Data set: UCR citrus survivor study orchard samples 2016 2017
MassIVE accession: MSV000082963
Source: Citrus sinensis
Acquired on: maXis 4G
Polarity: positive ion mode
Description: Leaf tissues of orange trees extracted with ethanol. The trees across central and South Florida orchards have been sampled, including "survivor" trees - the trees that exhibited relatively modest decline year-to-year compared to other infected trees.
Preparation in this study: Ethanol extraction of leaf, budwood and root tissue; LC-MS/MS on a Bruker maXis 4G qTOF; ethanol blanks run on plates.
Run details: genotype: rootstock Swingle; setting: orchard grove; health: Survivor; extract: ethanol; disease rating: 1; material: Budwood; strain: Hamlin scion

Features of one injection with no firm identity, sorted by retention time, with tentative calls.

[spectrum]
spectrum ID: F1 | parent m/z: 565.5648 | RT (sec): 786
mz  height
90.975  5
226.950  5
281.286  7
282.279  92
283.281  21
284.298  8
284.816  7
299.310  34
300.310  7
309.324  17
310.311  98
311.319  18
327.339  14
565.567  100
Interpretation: Likely N-[2-(hexadecanoylamino)ethyl]octadecanamide, CCCCCCCCCCCCCCCCCC(=O)NCCNC(=O)CCCCCCCCCCCCCCC or a close isomer (C36H72N2O2, [M+H]+). Estimated probability 0.70.
Peak formulas, by exact mass: m/z 282.279 C18H36NO+; m/z 309.324 C20H41N2+; m/z 310.311 C20H40NO+; m/z 327.339 C20H43N2O+; m/z 565.567 C36H73N2O2+ precursor
Ranked candidates for C36H72N2O2 [M+H]+: N-[2-(hexadecanoylamino)ethyl]octadecanamide, CCCCCCCCCCCCCCCCCC(=O)NCCNC(=O)CCCCCCCCCCCCCCC (70%); not listed (30%)

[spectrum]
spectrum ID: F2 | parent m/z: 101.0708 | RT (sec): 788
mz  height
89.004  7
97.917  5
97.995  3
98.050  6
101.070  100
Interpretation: Ion formula probably C4H9N2O+.

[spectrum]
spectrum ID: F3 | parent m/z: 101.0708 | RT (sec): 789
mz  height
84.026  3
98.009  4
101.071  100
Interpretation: Ion formula probably C4H9N2O+. This scan alone may not settle the call.

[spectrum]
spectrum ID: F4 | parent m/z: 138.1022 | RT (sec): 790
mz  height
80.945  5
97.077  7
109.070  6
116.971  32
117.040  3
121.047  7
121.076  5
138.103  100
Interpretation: Ion formula probably C7H12N3+.

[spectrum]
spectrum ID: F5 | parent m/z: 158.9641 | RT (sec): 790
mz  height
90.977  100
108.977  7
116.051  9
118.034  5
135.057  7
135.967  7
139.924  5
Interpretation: Likely salt cluster ion: C2H2O4Na3+. This scan alone may not settle the call. Estimated probability 0.95.

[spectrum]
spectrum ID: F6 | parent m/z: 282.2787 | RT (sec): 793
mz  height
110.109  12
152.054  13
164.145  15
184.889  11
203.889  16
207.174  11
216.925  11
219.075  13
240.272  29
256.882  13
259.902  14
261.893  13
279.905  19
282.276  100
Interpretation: Ion formula probably C18H36NO+. This scan alone may not settle the call. Much of the strong signal is not assigned to this ion.

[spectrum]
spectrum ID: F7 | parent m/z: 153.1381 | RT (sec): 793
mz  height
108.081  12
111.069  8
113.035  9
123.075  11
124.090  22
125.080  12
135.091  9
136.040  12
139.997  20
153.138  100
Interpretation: Ion formula probably C9H17N2+. This scan alone may not settle the call.

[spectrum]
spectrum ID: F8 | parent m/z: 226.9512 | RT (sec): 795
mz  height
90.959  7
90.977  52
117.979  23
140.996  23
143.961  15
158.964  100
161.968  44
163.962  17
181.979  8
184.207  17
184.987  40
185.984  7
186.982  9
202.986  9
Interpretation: Reads as inorganic or metal-containing ion. Estimated probability 0.80.

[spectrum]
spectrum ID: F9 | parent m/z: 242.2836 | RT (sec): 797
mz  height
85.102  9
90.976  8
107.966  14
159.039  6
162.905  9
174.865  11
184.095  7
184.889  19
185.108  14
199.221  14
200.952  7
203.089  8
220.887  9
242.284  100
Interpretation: Ion formula probably C16H36N+.

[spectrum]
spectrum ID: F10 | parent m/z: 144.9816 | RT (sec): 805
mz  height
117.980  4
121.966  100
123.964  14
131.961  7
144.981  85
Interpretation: Reads as inorganic or metal-containing ion. Estimated probability 0.80.

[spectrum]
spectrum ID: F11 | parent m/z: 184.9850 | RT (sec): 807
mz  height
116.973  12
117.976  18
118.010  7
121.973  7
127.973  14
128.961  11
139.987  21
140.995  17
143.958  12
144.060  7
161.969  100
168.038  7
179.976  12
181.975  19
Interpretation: Reads as inorganic or metal-containing ion. This scan alone may not settle the call. Estimated probability 0.78.

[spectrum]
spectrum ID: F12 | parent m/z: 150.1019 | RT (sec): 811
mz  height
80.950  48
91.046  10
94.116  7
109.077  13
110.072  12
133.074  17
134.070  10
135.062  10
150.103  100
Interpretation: Ion formula probably C8H12N3+. This scan alone may not settle the call.

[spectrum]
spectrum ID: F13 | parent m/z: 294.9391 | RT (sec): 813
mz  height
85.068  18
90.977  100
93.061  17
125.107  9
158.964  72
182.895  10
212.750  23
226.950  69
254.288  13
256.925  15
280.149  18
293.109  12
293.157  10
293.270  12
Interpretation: Reads as inorganic or metal-containing ion. Estimated probability 0.80.

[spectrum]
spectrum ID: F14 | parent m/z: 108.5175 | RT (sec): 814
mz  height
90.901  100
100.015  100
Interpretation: Reads as inorganic or metal-containing ion. This scan alone may not settle the call. Estimated probability 0.76.

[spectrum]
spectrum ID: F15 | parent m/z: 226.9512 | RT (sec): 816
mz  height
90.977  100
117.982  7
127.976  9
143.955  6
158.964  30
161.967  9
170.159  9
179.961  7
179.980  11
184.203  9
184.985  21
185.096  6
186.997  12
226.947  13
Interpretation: Reads as inorganic or metal-containing ion. This scan alone may not settle the call. Estimated probability 0.78.

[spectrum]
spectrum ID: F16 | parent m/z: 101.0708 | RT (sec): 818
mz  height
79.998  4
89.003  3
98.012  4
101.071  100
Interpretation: Ion formula probably C4H9N2O+. This scan alone may not settle the call.

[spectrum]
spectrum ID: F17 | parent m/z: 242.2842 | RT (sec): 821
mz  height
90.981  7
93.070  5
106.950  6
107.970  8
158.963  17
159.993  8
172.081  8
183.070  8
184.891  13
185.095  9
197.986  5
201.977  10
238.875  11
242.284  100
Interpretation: Ion formula probably C16H36N+.

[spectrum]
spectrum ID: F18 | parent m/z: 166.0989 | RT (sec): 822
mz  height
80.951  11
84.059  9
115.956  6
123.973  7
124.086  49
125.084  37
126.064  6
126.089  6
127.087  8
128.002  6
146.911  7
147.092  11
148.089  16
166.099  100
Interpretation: Ion formula probably C8H12N3O+. This scan alone may not settle the call.

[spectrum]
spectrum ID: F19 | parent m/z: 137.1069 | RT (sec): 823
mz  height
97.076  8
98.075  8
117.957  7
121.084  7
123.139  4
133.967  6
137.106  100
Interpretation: Ion formula probably C8H13N2+.

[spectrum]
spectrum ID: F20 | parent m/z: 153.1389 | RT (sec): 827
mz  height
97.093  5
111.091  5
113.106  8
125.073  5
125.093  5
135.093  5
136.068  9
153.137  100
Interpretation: Ion formula probably C9H17N2+. This scan alone may not settle the call.

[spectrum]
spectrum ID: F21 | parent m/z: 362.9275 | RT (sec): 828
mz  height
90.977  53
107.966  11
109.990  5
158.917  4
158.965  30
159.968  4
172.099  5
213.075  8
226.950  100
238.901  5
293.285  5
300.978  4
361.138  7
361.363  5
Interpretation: Reads as inorganic or metal-containing ion. Estimated probability 0.80.

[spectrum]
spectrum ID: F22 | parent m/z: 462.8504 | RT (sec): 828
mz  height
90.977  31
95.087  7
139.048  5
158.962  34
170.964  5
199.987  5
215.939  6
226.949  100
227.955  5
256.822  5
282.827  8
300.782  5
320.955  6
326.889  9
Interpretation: Ion formula probably C17H7BrCl2KO4+. This scan alone may not settle the call. Estimated probability 0.82.

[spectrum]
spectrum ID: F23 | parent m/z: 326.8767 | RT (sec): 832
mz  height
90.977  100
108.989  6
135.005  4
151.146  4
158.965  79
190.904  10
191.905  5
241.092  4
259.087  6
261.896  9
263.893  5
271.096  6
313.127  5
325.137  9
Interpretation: Reads as inorganic or metal-containing ion. Estimated probability 0.80.

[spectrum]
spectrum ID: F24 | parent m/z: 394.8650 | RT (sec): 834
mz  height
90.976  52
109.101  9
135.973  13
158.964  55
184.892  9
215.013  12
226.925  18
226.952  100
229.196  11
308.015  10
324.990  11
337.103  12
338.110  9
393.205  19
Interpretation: Likely salt cluster ion: C3H7O8Cl2Na5K+. This scan alone may not settle the call. Estimated probability 0.94.

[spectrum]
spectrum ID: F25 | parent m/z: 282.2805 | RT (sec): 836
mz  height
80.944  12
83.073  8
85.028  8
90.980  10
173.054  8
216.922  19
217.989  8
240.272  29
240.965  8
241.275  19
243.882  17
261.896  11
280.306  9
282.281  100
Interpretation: Ion formula probably C18H36NO+. This scan alone may not settle the call.

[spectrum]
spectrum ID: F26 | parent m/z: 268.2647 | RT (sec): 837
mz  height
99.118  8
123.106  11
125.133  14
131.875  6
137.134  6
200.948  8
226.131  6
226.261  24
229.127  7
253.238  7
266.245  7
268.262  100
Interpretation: Ion formula probably C17H34NO+. This scan alone may not settle the call.

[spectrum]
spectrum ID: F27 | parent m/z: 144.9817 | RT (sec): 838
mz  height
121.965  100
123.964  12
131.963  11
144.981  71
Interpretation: Reads as inorganic or metal-containing ion. Estimated probability 0.80.

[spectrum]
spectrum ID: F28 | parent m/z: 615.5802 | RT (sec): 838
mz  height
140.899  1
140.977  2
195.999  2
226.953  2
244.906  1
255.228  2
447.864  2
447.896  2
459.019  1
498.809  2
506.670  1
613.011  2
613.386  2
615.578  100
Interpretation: The ion is C38H76N2NaO2+. Another ion of the same compound would help confirm this.

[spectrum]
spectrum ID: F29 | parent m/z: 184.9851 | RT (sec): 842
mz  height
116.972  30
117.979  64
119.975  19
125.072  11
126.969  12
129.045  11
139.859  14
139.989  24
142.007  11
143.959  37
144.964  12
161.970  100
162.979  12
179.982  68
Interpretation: Reads as inorganic or metal-containing ion. Estimated probability 0.80.
